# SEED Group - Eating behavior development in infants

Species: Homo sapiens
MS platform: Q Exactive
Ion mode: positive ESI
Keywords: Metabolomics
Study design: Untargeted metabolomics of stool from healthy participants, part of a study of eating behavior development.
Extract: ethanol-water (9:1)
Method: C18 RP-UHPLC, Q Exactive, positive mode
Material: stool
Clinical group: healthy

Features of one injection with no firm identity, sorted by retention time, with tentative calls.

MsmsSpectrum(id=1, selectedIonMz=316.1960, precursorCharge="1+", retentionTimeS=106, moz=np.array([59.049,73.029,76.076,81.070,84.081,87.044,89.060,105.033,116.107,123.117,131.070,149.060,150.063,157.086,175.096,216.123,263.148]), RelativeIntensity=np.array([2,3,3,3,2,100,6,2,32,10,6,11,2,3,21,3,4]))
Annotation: Small ions: 123.117 C9H15+, 89.060 C4H9O2+, 87.044 C4H7O2+.

MsmsSpectrum(id=2, selectedIonMz=432.2800, precursorCharge="1+", retentionTimeS=106, moz=np.array([87.044,89.060,128.134,133.086,173.892,176.840,177.112,221.138,238.838,283.174,336.862,366.016,392.219,404.852,414.863,415.254]), RelativeIntensity=np.array([5,100,2,49,2,2,17,3,2,5,3,2,2,5,3,9]), ion=["C4H7O2+","C4H9O2+ (*CCOCCO)","","","","","C8H17O4+ (*CCOCCOCCOCCO)","","","C12H27O7+ (*OCCOCCOCCOCCOCCOCCO)","","","","","","C18H39O10+ loss of NH3"])
Annotation: [M+NH4]+ of C18H38O10, probably Nonaethylene glycol, OCCOCCOCCOCCOCCOCCOCCOCCOCCO. Class: Organooxygen compounds. Confidence 0.87.
Chance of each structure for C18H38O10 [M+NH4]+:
- Nonaethylene glycol, OCCOCCOCCOCCOCCOCCOCCOCCOCCO 87%
- something else 13%

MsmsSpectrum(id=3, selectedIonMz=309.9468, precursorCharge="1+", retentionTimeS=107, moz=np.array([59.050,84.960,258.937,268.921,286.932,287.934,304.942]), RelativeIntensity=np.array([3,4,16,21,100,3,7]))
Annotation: Likely inorganic or metal-containing ion. Confidence 0.80.

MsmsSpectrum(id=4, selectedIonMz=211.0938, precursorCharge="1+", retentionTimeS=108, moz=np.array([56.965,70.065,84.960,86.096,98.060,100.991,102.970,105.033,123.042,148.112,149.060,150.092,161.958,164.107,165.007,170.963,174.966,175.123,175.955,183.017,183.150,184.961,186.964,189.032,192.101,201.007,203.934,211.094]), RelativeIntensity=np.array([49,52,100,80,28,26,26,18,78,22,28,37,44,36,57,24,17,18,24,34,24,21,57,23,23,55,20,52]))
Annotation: Small ions: 70.065 C4H8N+. Possible markers: 70.065 (proline immonium).

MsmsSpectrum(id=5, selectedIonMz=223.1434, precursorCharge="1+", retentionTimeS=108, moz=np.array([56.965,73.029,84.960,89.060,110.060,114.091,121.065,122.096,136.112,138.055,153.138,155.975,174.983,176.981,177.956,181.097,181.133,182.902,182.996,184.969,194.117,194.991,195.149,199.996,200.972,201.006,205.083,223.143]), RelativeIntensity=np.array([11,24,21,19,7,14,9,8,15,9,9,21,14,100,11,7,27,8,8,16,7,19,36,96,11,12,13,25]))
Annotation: Best ion formula, uncertain: C12H19N2O2+. This scan alone may not settle the call. Some main peaks are unassigned, so the spectrum may be mixed.

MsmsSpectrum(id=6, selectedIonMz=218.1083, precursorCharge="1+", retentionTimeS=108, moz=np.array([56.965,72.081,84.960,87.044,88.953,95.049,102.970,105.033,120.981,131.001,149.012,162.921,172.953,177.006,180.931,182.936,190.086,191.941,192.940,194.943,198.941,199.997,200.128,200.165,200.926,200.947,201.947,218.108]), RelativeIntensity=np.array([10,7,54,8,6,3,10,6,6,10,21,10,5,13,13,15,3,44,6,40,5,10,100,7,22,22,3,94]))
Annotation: Unassigned.

MsmsSpectrum(id=7, selectedIonMz=355.1964, precursorCharge="1+", retentionTimeS=109, moz=np.array([73.029,84.960,87.044,89.060,103.039,116.070,133.086,160.097,177.112,267.056,290.895,296.908,304.907,308.906,314.878,320.890,326.878,327.192,329.893]), RelativeIntensity=np.array([77,6,7,100,8,8,53,7,11,6,10,8,7,28,14,12,8,8,7]), ion=["C3H5O2+","","C4H7O2+","C4H9O2+","C4H7O3+","","","","C8H17O4+","","","","","","","","","",""])
Annotation: C15H31O9+; most likely C15H30O9 as [M+H]+. No structure assigned. Confidence 0.73.
Chance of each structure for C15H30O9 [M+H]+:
- O=C(O)CCOCCOCCOCCOCCOCCOCCO 27%
- O=COCCOCCOCCOCCOCCOCCOCCO (in silico) 12%
- something else 61%

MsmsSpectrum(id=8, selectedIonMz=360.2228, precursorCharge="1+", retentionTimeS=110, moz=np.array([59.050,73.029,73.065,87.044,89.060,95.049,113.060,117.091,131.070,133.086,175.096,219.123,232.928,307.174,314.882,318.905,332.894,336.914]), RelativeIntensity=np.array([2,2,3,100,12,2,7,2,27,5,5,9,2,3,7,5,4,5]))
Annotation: Small ions: 89.060 C4H9O2+, 87.044 C4H7O2+.

MsmsSpectrum(id=9, selectedIonMz=349.1471, precursorCharge="1+", retentionTimeS=110, moz=np.array([130.910,178.794,199.170,217.104,231.084,243.083,261.130,262.134,275.109,287.147,291.141,294.828,302.888,312.943,317.120,318.881,320.899,323.875,327.889,330.926,349.146]), RelativeIntensity=np.array([2,1,2,11,3,2,57,2,26,1,7,2,18,2,23,2,7,3,1,2,100]), ion=["","","","C8H18NaO5+","C8H16NaO6+","","C10H22NaO6+ loss of C3H4O3","","C10H20NaO7+ loss of C3H6O2","","C11H24NaO7+ loss of C2H2O2","","","","C12H22NaO8+ loss of CH4O","","","","","","C13H26NaO9+ precursor"])
Annotation: Best ion formula, uncertain: C13H26NaO9+. This scan alone may not settle the call. Confidence 0.67.

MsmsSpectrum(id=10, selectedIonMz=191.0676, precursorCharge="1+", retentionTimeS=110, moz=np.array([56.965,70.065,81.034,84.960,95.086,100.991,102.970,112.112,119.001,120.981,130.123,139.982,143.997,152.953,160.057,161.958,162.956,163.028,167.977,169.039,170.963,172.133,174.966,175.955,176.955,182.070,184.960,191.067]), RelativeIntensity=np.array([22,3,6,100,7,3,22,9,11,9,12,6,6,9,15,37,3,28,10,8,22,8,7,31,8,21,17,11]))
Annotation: Best ion formula, uncertain: C9H12NaO3+. Another ion of the same compound would help confirm this. Some main peaks are unassigned, so the spectrum may be mixed.

MsmsSpectrum(id=11, selectedIonMz=376.2328, precursorCharge="1+", retentionTimeS=111, moz=np.array([62.060,81.070,89.060,102.091,116.107,123.117,128.107,184.169,227.201,334.910,347.858,365.866,376.234]), RelativeIntensity=np.array([5,7,3,100,2,15,6,2,2,5,6,2,33]), ion=["C2H8NO+","C6H9+","","C5H12NO+","","C9H15+","C7H14NO+","","","","","","C18H34NO7+ precursor"])
Annotation: Best ion formula, uncertain: C18H34NO7+. Confidence 0.58.

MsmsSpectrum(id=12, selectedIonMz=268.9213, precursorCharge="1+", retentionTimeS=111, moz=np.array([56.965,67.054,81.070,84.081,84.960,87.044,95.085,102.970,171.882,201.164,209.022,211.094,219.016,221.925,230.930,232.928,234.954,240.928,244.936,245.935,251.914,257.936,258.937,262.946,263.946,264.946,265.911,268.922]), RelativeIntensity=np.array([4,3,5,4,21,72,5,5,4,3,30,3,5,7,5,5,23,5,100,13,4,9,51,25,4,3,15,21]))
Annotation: Likely inorganic or metal-containing ion. Confidence 0.80.

MsmsSpectrum(id=13, selectedIonMz=138.0912, precursorCharge="1+", retentionTimeS=112, moz=np.array([55.935,56.965,67.055,82.065,83.049,84.960,91.054,93.070,95.049,96.044,96.081,97.991,102.970,104.031,110.060,110.097,113.036,113.963,114.033,116.002,120.044,121.065,122.068,126.044,127.023,128.019,128.951,138.091]), RelativeIntensity=np.array([4,86,7,9,8,15,5,9,10,4,3,5,4,4,13,4,4,4,4,4,7,100,5,13,8,4,7,76]), ion=["","","C5H7+ loss of C3H5NO","C5H8N+ loss of C3H4O","C5H7O+ loss of C3H5N","","C7H7+ loss of CH5NO","C7H9+ loss of CH3NO","C6H7O+ loss of C2H5N","","","","","","C6H8NO+ loss of C2H4","C7H12N+ loss of CO","","","","","","C8H9O+ loss of NH3","","","","","","C8H12NO+ precursor"])
Annotation: C8H12NO+; most likely C8H11NO as [M+H]+. No structure assigned. Confidence 0.74.
Chance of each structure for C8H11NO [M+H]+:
- Tyramine, NCCc1ccc(O)cc1 5%
- 4-(1-Aminoethyl)phenol, CC(N)c1ccc(O)cc1 5%
- 4-Methoxybenzylamine, COc1ccc(CN)cc1 4%
- something else 86%

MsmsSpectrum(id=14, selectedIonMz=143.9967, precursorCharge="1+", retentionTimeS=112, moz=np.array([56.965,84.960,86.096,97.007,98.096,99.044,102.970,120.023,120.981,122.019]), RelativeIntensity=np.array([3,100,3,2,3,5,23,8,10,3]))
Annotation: Likely inorganic or metal-containing ion. Confidence 0.80.

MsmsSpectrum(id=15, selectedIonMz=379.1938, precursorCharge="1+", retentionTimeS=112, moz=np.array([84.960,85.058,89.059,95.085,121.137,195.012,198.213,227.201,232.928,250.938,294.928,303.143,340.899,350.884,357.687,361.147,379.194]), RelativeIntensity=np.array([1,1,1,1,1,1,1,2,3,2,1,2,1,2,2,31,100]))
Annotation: Best ion formula, uncertain: C15H32NaO9+. Another ion of the same compound would help confirm this.
